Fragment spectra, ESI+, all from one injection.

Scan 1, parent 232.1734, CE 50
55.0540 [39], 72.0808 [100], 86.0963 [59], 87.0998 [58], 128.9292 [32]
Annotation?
Tentatively ValylIsoleucine, CCC(C)C(NC(=O)C(N)C(C)C)C(=O)O or a related isomer (C11H22N2O3, [M+H]+). The selected precursor is its M+1 isotope peak. Confidence 0.51. Elutes at 18.8 min.

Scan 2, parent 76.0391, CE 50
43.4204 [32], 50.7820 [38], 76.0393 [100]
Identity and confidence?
Best ion formula, uncertain: C2H6NO2+. A better scan would help confirm this. Elutes at 18.8 min.

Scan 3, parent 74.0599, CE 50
41.6097 [8], 46.0651 [16] C2H8N+ (CO lost), 49.3387 [7], 56.0494 [79] C3H6N+ (H2O lost), 57.0334 [25] C3H5O+ (NH3 lost), 57.0698 [7], 74.0599 [100] C3H8NO+ precursor
Which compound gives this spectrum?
C3H8NO+; most likely C3H7NO as [M+H]+. No structure assigned. Confidence 0.89. Elutes at 18.8 min.
Chance of each structure for C3H7NO [M+H]+: 0.39 Aminoacetone, CC(=O)CN; 0.09 Propanamide, CCC(N)=O; 0.03 2-aminoprop-2-en-1-ol, C=C(N)CO; 0.49 not listed

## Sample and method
MS platform: Thermo Orbitrap Exploris 240
Run type: pooled QC
Sample: material: Bacterial cells
Dataset: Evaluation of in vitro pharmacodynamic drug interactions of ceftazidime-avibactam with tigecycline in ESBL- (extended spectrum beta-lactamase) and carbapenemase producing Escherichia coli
